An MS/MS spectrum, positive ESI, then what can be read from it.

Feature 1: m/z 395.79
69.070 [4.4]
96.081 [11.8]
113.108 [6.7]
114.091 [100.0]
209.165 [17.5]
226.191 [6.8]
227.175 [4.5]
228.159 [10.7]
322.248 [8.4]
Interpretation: By mass alone: 114.091 C6H12NO+, 113.108 C6H13N2+, 96.081 C6H10N+. Formula: undetermined. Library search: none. Retention 147 s.

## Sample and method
Source: Euphorbiaceae
Mass spectrometer: Q-Exactive Plus
Preparation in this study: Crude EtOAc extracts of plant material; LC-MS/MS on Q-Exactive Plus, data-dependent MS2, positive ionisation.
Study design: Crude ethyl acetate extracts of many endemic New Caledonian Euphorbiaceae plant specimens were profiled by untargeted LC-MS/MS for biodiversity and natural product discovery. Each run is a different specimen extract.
Setting: New Caledonia
Method: Q-Exactive Plus, ddMS2, positive mode
Extract: ethyl acetate
Material: plant crude extract
Title: New Caledonian Euphorbiaceae part2
Repository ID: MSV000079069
